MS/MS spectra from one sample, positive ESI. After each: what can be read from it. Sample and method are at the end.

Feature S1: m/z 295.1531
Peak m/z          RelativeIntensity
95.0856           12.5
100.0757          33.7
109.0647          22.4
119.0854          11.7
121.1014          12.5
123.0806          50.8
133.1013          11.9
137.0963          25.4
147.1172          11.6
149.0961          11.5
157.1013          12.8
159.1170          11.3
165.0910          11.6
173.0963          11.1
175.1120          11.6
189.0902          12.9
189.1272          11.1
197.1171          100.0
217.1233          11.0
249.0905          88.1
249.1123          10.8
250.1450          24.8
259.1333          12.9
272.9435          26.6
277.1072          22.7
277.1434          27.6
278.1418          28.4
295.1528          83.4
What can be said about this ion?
Ion formula probably C16H23O5+. Estimated probability 0.84. RT = 321 s.
Peak formulas, by exact mass: 95.0856 C7H11+; 109.0647 C7H9O+; 119.0854 C9H11+; 121.1014 C9H13+; 123.0806 C8H11O+; 133.1013 C10H13+; 137.0963 C9H13O+; 147.1172 C11H15+; 149.0961 C10H13O+; 157.1013 C12H13+; 159.1170 C12H15+; 165.0910 C10H13O2+; 173.0963 C12H13O+; 175.1120 C12H15O+; 189.0902 C12H13O2+; 189.1272 C13H17O+; 197.1171 C11H17O3+ loss of C5H6O2; 217.1233 C14H17O2+ loss of C2H6O3; 249.1123 C14H17O4+ loss of C2H6O; 259.1333 C16H19O3+ loss of 2 H2O; 277.1434 C16H21O4+ loss of H2O; 295.1528 C16H23O5+ (precursor)

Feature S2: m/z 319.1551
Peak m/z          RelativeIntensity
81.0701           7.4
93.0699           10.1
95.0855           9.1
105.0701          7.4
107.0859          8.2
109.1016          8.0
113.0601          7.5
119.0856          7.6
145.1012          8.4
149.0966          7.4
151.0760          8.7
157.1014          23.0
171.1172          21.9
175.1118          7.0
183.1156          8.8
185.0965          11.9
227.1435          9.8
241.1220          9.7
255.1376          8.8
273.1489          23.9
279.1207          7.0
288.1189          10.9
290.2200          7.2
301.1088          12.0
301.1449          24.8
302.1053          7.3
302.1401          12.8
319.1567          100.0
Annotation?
Mass differences fit H2O to 301.1449, CH2O2 to 273.1489. Formula candidates: C18H23O5+ (81% of fragment height). Top candidate: [M+H]+ of C18H22O5. Assuming C18H23O5+: fragments: 301.1449 C18H21O4+, 273.1489 C17H21O3+, 255.1376 C17H19O2+, 241.1220 C16H17O2+, 227.1435 C16H19O+, 185.0965 C13H13O+, 175.1118 C12H15O+, 171.1172 C13H15+, 157.1014 C12H13+, 151.0760 C9H11O2+, 149.0966 C10H13O+, 145.1012 C11H13+, 119.0856 C9H11+, 113.0601 C6H9O2+, 109.1016 C8H13+, 107.0859 C8H11+, 105.0701 C8H9+, 95.0855 C7H11+, 93.0699 C7H9+, 81.0701 C6H9+. RT = 322 s

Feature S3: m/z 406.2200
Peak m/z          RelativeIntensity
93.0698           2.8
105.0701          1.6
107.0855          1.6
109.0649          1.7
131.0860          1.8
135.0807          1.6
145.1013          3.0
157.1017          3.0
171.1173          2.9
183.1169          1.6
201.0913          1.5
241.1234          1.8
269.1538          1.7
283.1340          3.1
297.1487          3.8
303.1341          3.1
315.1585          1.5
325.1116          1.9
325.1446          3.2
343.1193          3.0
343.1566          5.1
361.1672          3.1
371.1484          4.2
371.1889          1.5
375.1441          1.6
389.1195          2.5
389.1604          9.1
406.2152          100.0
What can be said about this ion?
Mass differences fit C3H9NO2 to 315.1585. By mass alone: 171.1173 C13H15+, 157.1017 C12H13+, 145.1013 C11H13+, 135.0807 C9H11O+, 131.0860 C10H11+, 109.0649 C7H9O+, 107.0855 C8H11+, 105.0701 C8H9+, 93.0698 C7H9+. RT = 319 s

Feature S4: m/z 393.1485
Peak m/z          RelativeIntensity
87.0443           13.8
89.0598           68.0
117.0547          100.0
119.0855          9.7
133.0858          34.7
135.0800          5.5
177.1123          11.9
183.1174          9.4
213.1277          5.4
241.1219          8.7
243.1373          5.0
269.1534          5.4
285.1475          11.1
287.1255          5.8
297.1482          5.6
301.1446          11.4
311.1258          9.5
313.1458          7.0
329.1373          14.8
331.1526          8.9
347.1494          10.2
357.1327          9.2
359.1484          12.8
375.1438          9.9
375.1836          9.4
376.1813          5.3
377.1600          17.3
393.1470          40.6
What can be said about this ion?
By mass alone: 119.0855 C9H11+, 117.0547 C5H9O3+, 89.0598 C4H9O2+, 87.0443 C4H7O2+. Often a marker: 89.0598 (polyethylene glycol unit); isomers are possible. RT = 334 s

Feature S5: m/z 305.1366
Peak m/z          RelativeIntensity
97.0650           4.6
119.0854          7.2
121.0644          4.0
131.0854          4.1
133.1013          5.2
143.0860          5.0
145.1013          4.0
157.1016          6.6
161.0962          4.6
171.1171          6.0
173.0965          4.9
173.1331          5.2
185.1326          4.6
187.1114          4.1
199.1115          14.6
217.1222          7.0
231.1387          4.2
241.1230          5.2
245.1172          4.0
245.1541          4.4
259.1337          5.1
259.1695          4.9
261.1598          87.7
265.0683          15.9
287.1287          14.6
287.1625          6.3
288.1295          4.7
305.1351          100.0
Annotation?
By mass alone: 173.1331 C13H17+, 143.0860 C11H11+, 133.1013 C10H13+, 119.0854 C9H11+, 97.0650 C6H9O+. RT = 320 s

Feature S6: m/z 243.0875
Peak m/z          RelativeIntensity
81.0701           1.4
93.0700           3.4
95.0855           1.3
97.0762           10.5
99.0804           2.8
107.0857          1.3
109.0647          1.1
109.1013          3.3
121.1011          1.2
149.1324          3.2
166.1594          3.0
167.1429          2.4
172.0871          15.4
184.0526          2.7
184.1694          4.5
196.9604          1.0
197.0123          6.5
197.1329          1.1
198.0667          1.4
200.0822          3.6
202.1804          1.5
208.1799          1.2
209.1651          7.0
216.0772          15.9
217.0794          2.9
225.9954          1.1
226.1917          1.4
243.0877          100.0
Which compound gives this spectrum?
Likely lumichrome, Cc1cc2nc3[nH]c(=O)[nH]c(=O)c3nc2cc1C or a close isomer (C12H10N4O2, [M+H]+). RT = 321 s

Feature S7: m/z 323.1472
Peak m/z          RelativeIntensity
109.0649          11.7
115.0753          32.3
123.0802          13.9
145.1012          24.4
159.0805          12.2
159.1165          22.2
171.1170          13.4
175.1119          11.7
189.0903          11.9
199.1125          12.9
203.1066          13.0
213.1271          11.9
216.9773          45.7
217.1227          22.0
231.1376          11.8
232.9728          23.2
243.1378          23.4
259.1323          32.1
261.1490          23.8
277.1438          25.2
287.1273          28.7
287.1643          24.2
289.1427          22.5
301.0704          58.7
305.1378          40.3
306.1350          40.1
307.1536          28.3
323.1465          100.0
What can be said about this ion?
Mass differences fit H2O to 305.1378, 2 H2O to 287.1273, CH2O2 + H2O to 259.1323. By mass alone: 171.1170 C13H15+, 159.1165 C12H15+, 145.1012 C11H13+, 109.0649 C7H9O+. RT = 326 s

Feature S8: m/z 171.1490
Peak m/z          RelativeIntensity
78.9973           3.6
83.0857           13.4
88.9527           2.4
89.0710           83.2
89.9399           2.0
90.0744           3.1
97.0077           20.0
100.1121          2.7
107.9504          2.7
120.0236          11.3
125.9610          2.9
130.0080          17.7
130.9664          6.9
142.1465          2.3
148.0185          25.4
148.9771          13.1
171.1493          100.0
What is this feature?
C9H19N2O+; most likely C9H18N2O as [M+H]+. No structure assigned. A better scan would help confirm this. Estimated probability 0.88. RT = 333 s.
Candidates for C9H18N2O [M+H]+, with the chance of each: 2-amino-N-cyclohexylpropanamide, CC(N)C(=O)NC1CCCCC1 0.16; 1-Cyclohexyl-3-ethylurea, CCNC(=O)NC1CCCCC1 0.06; none of these 0.78
Peak formulas, by exact mass: 83.0857 C6H11+ loss of C3H8N2O; 89.0710 C3H9N2O+ loss of C6H10; 171.1493 C9H19N2O+ (precursor)

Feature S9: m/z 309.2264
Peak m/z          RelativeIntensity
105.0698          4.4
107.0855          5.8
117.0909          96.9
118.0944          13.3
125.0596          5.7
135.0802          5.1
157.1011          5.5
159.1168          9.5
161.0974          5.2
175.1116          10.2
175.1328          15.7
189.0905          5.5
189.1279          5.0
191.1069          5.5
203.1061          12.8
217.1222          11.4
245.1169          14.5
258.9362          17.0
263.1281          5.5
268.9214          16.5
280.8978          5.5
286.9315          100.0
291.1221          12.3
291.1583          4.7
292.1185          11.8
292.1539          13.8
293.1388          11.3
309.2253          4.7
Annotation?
Ion formula probably C15H33O6+. A better scan would help confirm this. Much of the strong signal is not assigned to this ion. RT = 327 s

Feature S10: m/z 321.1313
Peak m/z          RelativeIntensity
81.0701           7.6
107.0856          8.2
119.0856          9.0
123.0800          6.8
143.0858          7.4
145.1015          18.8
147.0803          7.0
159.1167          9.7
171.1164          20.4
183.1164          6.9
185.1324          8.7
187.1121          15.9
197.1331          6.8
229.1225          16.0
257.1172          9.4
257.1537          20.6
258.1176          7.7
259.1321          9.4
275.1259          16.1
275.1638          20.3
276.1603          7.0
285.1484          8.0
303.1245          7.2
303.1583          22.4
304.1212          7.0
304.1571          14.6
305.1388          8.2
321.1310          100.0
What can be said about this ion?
Mass differences fit CH2O2 to 275.1259. By mass alone: 171.1164 C13H15+, 159.1167 C12H15+, 145.1015 C11H13+, 143.0858 C11H11+, 119.0856 C9H11+, 107.0856 C8H11+, 81.0701 C6H9+. RT = 330 s

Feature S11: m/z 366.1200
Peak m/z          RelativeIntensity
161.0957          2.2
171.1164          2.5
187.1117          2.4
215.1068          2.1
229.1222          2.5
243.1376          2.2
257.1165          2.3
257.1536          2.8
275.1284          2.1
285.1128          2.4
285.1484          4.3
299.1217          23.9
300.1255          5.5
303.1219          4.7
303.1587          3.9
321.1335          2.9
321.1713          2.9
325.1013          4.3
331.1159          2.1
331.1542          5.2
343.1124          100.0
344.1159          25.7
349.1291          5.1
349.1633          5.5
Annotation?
Likely metal adduct ion. Estimated probability 0.52. RT = 332 s

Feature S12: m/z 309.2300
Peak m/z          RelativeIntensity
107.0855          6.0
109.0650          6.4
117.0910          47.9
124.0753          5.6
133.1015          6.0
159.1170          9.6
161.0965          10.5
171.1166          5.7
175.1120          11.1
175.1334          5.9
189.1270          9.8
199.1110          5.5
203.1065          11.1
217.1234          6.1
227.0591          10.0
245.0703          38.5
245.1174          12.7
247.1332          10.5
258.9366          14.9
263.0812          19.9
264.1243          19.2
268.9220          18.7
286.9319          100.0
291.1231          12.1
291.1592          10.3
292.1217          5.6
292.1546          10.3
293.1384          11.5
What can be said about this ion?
By mass alone: 171.1166 C13H15+, 159.1170 C12H15+, 133.1015 C10H13+, 117.0910 C6H13O2+, 109.0650 C7H9O+, 107.0855 C8H11+. RT = 322 s

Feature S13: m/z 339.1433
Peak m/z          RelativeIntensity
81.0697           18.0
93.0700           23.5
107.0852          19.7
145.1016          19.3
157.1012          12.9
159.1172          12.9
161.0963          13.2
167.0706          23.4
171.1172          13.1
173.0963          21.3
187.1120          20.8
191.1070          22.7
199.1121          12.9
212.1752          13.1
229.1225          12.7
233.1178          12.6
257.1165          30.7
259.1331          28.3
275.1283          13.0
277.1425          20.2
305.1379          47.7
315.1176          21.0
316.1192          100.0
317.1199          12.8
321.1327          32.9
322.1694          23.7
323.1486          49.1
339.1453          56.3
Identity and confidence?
Ion formula probably C17H23O7+. Estimated probability 0.83. RT = 325 s.
Candidates for C17H22O7 [M+H]+, with the chance of each: CC(=O)OC1C2(C)C(=O)OCC2(C)C2(O)CCC3(C)OC(=O)CC132 0.06; C=C1CC(O)C2C(OC(=O)C2(O)COC(C)=O)C2C(C)C(=O)CC12 0.04; none of these 0.90
Peak formulas, by exact mass: 81.0697 C6H9+; 93.0700 C7H9+; 107.0852 C8H11+; 145.1016 C11H13+; 157.1012 C12H13+; 159.1172 C12H15+; 161.0963 C11H13O+; 167.0706 C9H11O3+; 171.1172 C13H15+; 173.0963 C12H13O+; 187.1120 C13H15O+; 191.1070 C12H15O2+; 199.1121 C14H15O+; 229.1225 C15H17O2+; 233.1178 C14H17O3+; 257.1165 C16H17O3+ loss of CH6O4; 259.1331 C16H19O3+ loss of CH4O4; 275.1283 C16H19O4+ loss of CH2O2 + H2O; 277.1425 C16H21O4+ loss of CH2O3; 321.1327 C17H21O6+ loss of H2O; 339.1453 C17H23O7+ (precursor)

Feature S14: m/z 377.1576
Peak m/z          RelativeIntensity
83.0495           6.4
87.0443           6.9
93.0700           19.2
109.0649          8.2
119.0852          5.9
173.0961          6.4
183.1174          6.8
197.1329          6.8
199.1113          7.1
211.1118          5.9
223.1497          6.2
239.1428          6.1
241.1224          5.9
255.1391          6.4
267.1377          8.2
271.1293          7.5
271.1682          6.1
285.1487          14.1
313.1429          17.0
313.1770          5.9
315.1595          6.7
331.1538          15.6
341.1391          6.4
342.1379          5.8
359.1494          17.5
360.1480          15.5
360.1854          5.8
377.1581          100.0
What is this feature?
Ion formula probably C20H25O7+. Estimated probability 0.69. RT = 321 s.
Candidates for C20H24O7 [M+H]+, with the chance of each: Ailanthone, C=C1C(O)C2(O)OCC34C(CC5C(C)=CC(=O)C(O)C5(C)C23)OC(=O)CC14 0.34; none of these 0.66
Peak formulas, by exact mass: 83.0495 C5H7O+; 87.0443 C4H7O2+; 93.0700 C7H9+; 109.0649 C7H9O+; 119.0852 C9H11+; 173.0961 C12H13O+; 183.1174 C14H15+; 197.1329 C15H17+; 199.1113 C14H15O+; 211.1118 C15H15O+; 239.1428 C17H19O+; 241.1224 C16H17O2+; 255.1391 C17H19O2+; 267.1377 C18H19O2+; 271.1682 C18H23O2+; 285.1487 C18H21O3+ loss of C2H4O4; 313.1429 C19H21O4+ loss of CH2O2 + H2O; 315.1595 C19H23O4+ loss of CH2O3; 331.1538 C19H23O5+ loss of CH2O2; 341.1391 C20H21O5+ loss of 2 H2O; 359.1494 C20H23O6+ loss of H2O; 377.1581 C20H25O7+ (precursor)

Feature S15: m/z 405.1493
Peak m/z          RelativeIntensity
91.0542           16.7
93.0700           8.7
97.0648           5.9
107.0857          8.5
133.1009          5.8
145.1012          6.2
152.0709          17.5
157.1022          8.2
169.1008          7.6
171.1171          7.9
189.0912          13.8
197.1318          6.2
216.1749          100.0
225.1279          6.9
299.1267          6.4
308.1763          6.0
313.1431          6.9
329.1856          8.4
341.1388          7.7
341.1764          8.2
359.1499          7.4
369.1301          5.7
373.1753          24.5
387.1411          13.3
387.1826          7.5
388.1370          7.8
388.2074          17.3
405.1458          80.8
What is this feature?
By mass alone: 171.1171 C13H15+, 169.1008 C13H13+, 152.0709 C8H10NO2+, 145.1012 C11H13+, 133.1009 C10H13+, 107.0857 C8H11+, 97.0648 C6H9O+, 93.0700 C7H9+, 91.0542 C7H7+. Often a marker: 91.0542 (benzyl or tropylium); isomers are possible. RT = 327 s

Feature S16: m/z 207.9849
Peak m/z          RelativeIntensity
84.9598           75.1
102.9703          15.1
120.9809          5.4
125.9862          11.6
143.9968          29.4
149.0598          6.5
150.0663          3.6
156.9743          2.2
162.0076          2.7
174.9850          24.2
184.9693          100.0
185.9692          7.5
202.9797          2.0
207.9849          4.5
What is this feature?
Likely inorganic or metal-containing ion. Estimated probability 0.80. RT = 329 s

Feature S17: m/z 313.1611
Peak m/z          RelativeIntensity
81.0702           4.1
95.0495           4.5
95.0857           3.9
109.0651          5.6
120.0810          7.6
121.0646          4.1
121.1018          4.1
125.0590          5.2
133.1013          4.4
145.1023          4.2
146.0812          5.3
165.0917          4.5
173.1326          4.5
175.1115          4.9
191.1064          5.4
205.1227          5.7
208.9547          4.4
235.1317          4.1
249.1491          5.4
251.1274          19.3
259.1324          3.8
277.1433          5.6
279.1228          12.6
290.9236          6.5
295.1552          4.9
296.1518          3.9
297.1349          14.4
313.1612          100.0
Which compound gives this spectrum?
By mass alone: 173.1326 C13H17+, 146.0812 C6H12NO3+, 133.1013 C10H13+, 121.1018 C9H13+, 109.0651 C7H9O+, 95.0857 C7H11+, 95.0495 C6H7O+, 81.0702 C6H9+. RT = 332 s

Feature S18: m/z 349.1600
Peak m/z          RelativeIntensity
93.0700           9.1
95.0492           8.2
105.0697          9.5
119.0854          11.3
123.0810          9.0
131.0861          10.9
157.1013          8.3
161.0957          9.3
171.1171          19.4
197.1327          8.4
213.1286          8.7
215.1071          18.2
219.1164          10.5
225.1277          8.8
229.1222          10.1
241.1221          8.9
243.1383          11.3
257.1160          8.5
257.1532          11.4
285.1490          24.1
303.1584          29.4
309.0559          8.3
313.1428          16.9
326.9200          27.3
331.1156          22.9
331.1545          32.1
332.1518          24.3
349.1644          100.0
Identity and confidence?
By mass alone: 171.1171 C13H15+, 157.1013 C12H13+, 131.0861 C10H11+, 123.0810 C8H11O+, 119.0854 C9H11+, 105.0697 C8H9+, 95.0492 C6H7O+, 93.0700 C7H9+. RT = 325 s

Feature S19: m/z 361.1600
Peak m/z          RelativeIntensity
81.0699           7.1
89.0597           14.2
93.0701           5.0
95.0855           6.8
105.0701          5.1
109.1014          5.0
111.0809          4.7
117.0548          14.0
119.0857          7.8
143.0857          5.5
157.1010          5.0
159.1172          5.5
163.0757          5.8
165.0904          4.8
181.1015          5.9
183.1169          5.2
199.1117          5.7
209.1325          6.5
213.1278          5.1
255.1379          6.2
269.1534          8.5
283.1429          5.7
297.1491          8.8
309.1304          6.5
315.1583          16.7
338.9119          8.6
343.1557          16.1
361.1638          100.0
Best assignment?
By mass alone: 159.1172 C12H15+, 157.1010 C12H13+, 143.0857 C11H11+, 119.0857 C9H11+, 117.0548 C5H9O3+, 111.0809 C7H11O+, 109.1014 C8H13+, 105.0701 C8H9+, 95.0855 C7H11+, 93.0701 C7H9+, 89.0597 C4H9O2+, 81.0699 C6H9+. Often a marker: 89.0597 (polyethylene glycol unit); isomers are possible. RT = 327 s

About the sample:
Source given for the study: environmental samples
Acquired on: Q Exactive
Study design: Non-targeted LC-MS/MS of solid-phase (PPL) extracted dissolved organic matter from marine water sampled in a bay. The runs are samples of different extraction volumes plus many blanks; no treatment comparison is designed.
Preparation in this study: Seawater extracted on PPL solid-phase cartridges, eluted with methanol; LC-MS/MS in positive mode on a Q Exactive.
Extract: PPL solid-phase extraction
Method: positive mode
Material: seawater dissolved organic matter
Project: Marine DOM Hawaii K-Bay Survey
MassIVE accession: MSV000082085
